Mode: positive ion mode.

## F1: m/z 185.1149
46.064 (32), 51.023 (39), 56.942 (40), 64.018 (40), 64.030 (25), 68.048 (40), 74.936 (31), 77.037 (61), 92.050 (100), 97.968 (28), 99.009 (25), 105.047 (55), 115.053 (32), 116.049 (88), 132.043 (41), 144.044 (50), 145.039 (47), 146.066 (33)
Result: No confident formula. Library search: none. RT 1355 s.

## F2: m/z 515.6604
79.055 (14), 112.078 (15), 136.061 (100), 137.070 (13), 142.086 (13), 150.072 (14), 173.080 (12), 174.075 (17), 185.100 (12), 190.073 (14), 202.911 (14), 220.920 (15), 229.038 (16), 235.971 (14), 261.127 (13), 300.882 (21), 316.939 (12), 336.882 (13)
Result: By mass alone: 79.055 C6H7+. No confident formula. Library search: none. RT 1340 s.

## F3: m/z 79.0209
45.531 (4), 46.994 (34, CH3S+ loss of CH4O), 47.969 (7), 48.974 (30, HOS+ loss of C2H6), 49.500 (10), 52.871 (4), 54.497 (12), 56.965 (11), 58.505 (10), 61.013 (13), 62.990 (69, CH3OS+ loss of CH4), 63.997 (100), 68.499 (11), 68.983 (8), 76.934 (6)
Result: Tentative composition C2H7OS+. (p = 0.78). RT 1351 s.

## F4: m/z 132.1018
56.965 (4), 62.982 (9), 65.925 (2), 69.070 (13, C5H9+ loss of CH5NO2), 77.039 (3), 86.096 (100, C5H12N+ loss of CH2O2), 86.888 (1), 87.100 (11), 88.013 (5), 117.991 (3), 118.984 (1)
Result: Tentative composition C6H14NO2+. The call may need more than this one scan. (p = 0.82). RT 1364 s.
Structure candidates for C6H13NO2 [M+H]+, most likely first: Leucine, CC(C)CC(N)C(=O)O, p=0.40 | Isoleucine, CCC(C)C(N)C(=O)O, p=0.06 | something else, p=0.54

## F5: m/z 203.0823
62.059 (4), 77.005 (4), 77.038 (3), 82.028 (4), 84.961 (6), 95.048 (3), 105.045 (5, C6H5N2+ loss of C5H6O2), 127.054 (3), 129.045 (4, C8H5N2+ loss of C3H6O2), 137.038 (4), 155.058 (5), 157.076 (4, C10H9N2+ loss of CH2O2), 158.061 (3), 162.973 (4), 167.059 (4), 185.071 (100, C11H9N2O+ loss of H2O), 186.074 (10), 203.083 (20, C11H11N2O2+ (precursor))
Result: [M+H]+ of C11H10N2O2; probably Vasicinone, O=c1c2ccccc2nc2n1CCC2O or a near isomer. Class: Diazanaphthalenes. (p = 0.82). RT 1368 s.
Structure candidates for C11H10N2O2 [M+H]+, most likely first: Vasicinone, O=c1c2ccccc2nc2n1CCC2O, p=0.42 | something else, p=0.58

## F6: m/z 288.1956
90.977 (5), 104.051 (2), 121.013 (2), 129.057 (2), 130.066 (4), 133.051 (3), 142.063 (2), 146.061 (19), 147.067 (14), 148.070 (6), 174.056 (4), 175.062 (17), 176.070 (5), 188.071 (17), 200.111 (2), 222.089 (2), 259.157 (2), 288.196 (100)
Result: Ranked ion formulas (unconfirmed): C18H26NO2+ (36% of fragment height). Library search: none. RT 1344 s.

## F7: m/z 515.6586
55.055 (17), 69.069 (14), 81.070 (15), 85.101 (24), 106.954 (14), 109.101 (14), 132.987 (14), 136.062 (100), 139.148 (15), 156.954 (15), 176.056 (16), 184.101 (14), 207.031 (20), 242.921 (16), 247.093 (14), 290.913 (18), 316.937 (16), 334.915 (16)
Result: By mass alone: 109.101 C8H13+, 85.101 C6H13+, 81.070 C6H9+, 55.055 C4H7+. No confident formula. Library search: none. RT 1366 s.

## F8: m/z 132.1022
56.048 (13), 62.930 (4), 62.982 (8), 69.072 (13), 72.081 (4, C4H10N+ loss of C2H4O2), 86.096 (100, C5H12N+ loss of CH2O2), 114.057 (5), 118.983 (7)
Result: Likely formula C6H13NO2 ([M+H]+, ion C6H14NO2+). A better scan would help confirm this. (p = 0.91). RT 1335 s.
Structure candidates for C6H13NO2 [M+H]+, most likely first: Isoleucine, CCC(C)C(N)C(=O)O, p=0.30 | Leucine, CC(C)CC(N)C(=O)O, p=0.08 | Norleucine, CCCCC(N)C(=O)O, p=0.04 | something else, p=0.58

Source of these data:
Species: Pseudomonas aeruginosa
Mass spectrometer: timsTOF Pro
Preparation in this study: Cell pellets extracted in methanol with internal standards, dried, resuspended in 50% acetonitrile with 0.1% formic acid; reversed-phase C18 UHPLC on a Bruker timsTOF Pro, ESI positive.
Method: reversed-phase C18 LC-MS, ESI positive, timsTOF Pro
Extract: methanol
Time: grown to OD600 about 2
Medium: LB medium
Strain: isolate MHH17704
Material: bacterial cell pellet
Dataset: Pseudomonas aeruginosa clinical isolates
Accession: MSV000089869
